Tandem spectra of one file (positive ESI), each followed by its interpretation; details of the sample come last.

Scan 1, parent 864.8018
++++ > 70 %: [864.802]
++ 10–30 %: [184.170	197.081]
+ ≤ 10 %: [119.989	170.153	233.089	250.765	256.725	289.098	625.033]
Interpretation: Tentative composition C54H106NO6+. A better scan would help confirm this. tR 681 s. CE 21.

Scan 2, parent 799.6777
++++ > 70 %: [799.678 [C49H92NaO6+ (precursor)]]
+ ≤ 10 %: [545.452 [C33H62NaO4+]	549.490	571.470 [C35H64NaO4+]	577.519 [C37H69O4+]	615.881]
Interpretation: Tentative composition C49H92NaO6+. This ion alone may not settle the call. Confidence 0.76. tR 681 s. CE 21.

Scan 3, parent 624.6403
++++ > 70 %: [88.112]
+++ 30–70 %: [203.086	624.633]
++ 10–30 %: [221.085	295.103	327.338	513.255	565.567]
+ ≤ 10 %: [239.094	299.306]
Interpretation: Neutral losses: C3H9N to 565.567. Candidate ion formulas, none certain: C39H82N3O2+ (score 0.37, explains 52%). tR 681 s. CE 21.

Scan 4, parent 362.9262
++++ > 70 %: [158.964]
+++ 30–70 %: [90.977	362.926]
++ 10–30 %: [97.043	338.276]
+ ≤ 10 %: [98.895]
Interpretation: Likely inorganic or metal-containing ion. Confidence 0.65. tR 683 s. CE 21.

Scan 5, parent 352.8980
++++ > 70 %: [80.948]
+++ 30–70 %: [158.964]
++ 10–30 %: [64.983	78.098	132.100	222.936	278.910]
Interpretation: Likely inorganic or metal-containing ion. Confidence 0.65. tR 683 s. CE 21.

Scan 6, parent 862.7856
++++ > 70 %: [862.786 [C54H104NO6+ (precursor)]]
++ 10–30 %: [200.201 [C12H26NO+]]
+ ≤ 10 %: [163.975	177.057	184.016	297.681	481.942]
Interpretation: Tentative composition C54H104NO6+. A better scan would help confirm this. Confidence 0.69. tR 685 s. CE 21.

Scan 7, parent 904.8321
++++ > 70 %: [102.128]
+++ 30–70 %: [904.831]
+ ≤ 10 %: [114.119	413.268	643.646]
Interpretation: Tentative composition C57H110NO6+. Confidence 0.67. tR 685 s. CE 21.

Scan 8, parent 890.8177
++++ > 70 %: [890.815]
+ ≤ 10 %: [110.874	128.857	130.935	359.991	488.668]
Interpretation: Tentative composition C56H108NO6+. A better scan would help confirm this. tR 685 s. CE 21.

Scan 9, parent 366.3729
++++ > 70 %: [366.373 [C24H48NO+ (precursor)]]
+ ≤ 10 %: [228.169	284.295 [C18H38NO+ (loss of C6H10)]]
Interpretation: Ion formula C24H48NO+; adduct and structure open. A better scan would help confirm this. Confidence 0.95. tR 686 s. CE 21.

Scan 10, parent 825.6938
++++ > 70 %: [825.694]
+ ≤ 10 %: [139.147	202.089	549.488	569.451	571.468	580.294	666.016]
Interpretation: Tentative composition C51H94NaO6+. A better scan would help confirm this. tR 686 s. CE 21.

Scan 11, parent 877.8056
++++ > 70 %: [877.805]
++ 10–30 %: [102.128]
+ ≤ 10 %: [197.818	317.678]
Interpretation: Tentative composition C55H106NO6+. The selected precursor is its M+1 isotope peak. tR 687 s. CE 21.

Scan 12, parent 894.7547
++++ > 70 %: [894.755 [C57H100NO6+ (precursor)]]
+++ 30–70 %: [549.487 [C35H65O4+]]
+ ≤ 10 %: [229.747	232.024 [C11H6NO5+]	320.765	400.315	595.473 [C39H63O4+]	790.371	827.153	877.722]
Interpretation: C57H100NO6+; most likely C57H96O6 as [M+NH4]+. No structure assigned. Class: Glycerolipids. Confidence 0.80. tR 688 s. CE 21.

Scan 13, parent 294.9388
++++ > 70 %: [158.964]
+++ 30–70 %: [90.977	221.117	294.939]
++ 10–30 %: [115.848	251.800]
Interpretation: Likely inorganic or metal-containing ion. Confidence 0.65. tR 688 s. CE 21.

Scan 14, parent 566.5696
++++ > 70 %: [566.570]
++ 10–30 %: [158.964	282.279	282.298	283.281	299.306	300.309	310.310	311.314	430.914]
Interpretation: Ion formula C36H73N2O2+; adduct and structure open. The selected precursor is its M+1 isotope peak. The spectrum may be mixed. tR 690 s. CE 21.

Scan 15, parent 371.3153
++++ > 70 %: [129.055 [C6H9O3+]]
+++ 30–70 %: [111.044 [C6H7O2+]	147.065 [C6H11O4+]	355.070	371.316 [C22H43O4+ (precursor)]]
++ 10–30 %: [89.060	177.986	259.191 [C14H27O4+ (piece *OC(=O)CCCCC(=O)OCC(CC)CCCC)]	310.343]
Interpretation: Likely Di(2-ethylhexyl) adipate, CCCCC(CC)COC(=O)CCCCC(=O)OCC(CC)CCCC (C22H42O4, [M+H]+). Class: Fatty Acyls. Confidence 0.88. tR 691 s. CE 21.
Ranked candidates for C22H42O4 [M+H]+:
- Di(2-ethylhexyl) adipate, CCCCC(CC)COC(=O)CCCCC(=O)OCC(CC)CCCC: 88%
- Dioctyl adipate, CCCCCCCCOC(=O)CCCCC(=O)OCCCCCCCC: 3%
- other: 9%

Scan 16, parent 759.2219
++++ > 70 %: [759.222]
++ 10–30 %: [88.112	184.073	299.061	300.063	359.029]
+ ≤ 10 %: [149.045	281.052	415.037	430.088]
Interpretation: Not annotated. tR 691 s. CE 21.

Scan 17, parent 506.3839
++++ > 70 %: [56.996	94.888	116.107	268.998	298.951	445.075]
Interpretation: Tentative composition C30H52NO5+. Much of the strong signal is not assigned to this ion. tR 691 s. CE 21.

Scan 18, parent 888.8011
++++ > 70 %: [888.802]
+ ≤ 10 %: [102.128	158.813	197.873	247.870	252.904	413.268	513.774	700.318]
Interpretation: Tentative composition C56H106NO6+. tR 692 s. CE 21.

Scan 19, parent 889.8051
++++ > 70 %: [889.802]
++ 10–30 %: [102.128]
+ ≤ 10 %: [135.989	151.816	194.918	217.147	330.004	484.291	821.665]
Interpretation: Tentative composition C56H106NO6+. The selected precursor is its M+1 isotope peak. tR 692 s. CE 21.

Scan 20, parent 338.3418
++++ > 70 %: [338.341 [C22H44NO+ (precursor)]]
+ ≤ 10 %: [83.085 [C6H11+]	256.263 [C16H34NO+ (loss of C6H10)]	303.305 [C22H39+ (loss of H2O + NH3)]	321.315 [C22H41O+ (loss of NH3)]]
Interpretation: C22H44NO+; most likely C22H43NO as [M+H]+. No structure assigned. Confidence 0.75. tR 693 s. CE 21.
Ranked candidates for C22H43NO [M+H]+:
- N-cyclohexylhexadecanamide, CCCCCCCCCCCCCCCC(=O)NC1CCCCC1: 11%
- other: 89%

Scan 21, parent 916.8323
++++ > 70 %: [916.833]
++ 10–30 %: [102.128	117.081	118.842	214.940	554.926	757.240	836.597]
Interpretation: Tentative composition C58H110NO6+. tR 693 s. CE 21.

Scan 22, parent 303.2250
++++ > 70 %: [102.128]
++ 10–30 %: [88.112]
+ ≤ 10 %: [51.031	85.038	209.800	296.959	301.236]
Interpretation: No annotation. tR 694 s. CE 21.

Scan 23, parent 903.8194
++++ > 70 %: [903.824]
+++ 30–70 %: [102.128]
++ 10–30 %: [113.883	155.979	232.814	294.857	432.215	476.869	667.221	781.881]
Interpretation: Tentative composition C57H108NO6+. The selected precursor is its M+1 isotope peak. tR 694 s. CE 21.

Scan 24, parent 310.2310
++++ > 70 %: [310.231 [C17H32N3S+ (precursor)]]
+++ 30–70 %: [207.186 [C13H23N2+]]
++ 10–30 %: [125.107 [C7H13N2+]]
+ ≤ 10 %: [84.048	90.977	104.053	105.030	118.024	144.977	258.085]
Interpretation: Tentative composition C17H32N3S+. Confidence 0.56. tR 695 s. CE 21.
Ranked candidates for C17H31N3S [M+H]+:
- N,N'-dicyclohexylthiomorpholine-4-carboximidamide, C1CCC(N=C(NC2CCCCC2)N2CCSCC2)CC1: 46%
- other: 54%

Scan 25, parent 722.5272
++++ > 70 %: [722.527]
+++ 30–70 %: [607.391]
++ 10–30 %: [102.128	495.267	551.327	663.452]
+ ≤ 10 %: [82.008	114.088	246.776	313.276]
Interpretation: Neutral losses: C3H9N to 663.452. Candidate ion formulas, none certain: C45H73NO4P+ (score 0.33, explains 82%). The spectrum may be mixed. tR 696 s. CE 21.

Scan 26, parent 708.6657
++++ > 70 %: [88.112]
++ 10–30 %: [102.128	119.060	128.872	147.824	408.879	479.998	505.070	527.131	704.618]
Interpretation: Candidate ion formulas, none certain: C48H86NO2+ (score 0.26, explains 26%). tR 697 s. CE 21.

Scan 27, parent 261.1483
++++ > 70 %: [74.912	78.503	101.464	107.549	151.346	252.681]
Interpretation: Tentative composition C16H21O3+. A better scan would help confirm this. tR 698 s. CE 21.

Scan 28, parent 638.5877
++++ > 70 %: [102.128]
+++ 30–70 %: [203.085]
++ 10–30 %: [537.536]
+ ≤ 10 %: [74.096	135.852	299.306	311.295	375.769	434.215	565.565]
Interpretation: Candidate ion formulas, none certain: C43H76NO2+ (score 0.83, explains 53%). The spectrum may be mixed. tR 698 s. CE 21.

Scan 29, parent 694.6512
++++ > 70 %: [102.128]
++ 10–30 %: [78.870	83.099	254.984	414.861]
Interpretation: Candidate ion formulas, none certain: C47H84NO2+ (score 0.09, explains 38%). tR 698 s. CE 21.

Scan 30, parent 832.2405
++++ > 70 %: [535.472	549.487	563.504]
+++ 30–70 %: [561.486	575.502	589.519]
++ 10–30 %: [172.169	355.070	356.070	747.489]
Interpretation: Likely siloxane background ion. A better scan would help confirm this. Confidence 0.93. tR 698 s. CE 21.

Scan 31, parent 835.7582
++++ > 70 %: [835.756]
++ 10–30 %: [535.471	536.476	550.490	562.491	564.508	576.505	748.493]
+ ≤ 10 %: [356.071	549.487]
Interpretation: Ion formula C52H100NO6+; adduct and structure open. The selected precursor is its M+1 isotope peak. tR 699 s. CE 21.

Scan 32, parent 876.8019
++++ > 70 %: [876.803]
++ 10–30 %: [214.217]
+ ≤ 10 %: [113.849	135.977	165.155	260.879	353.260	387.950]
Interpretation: Ion formula C55H106NO6+; adduct and structure open. A better scan would help confirm this. tR 700 s. CE 21.

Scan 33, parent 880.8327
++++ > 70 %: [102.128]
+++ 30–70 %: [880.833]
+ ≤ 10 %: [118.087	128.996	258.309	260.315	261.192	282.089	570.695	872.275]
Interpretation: Tentative composition C55H110NO6+. Confidence 0.85. tR 700 s. CE 21.

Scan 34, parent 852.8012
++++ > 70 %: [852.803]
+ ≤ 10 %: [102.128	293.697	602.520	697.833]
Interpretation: Tentative composition C53H106NO6+. tR 700 s. CE 21.

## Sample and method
Sample origin: Homo sapiens; human cytomegalovirus
Instrument: Thermo Orbitrap Exploris 240
Material: cultured primary fibroblast cells
Treatment: HCMV infection with vehicle (water)
Time: 72 hours post infection
Method: positive mode, reversed phase C18
Strain: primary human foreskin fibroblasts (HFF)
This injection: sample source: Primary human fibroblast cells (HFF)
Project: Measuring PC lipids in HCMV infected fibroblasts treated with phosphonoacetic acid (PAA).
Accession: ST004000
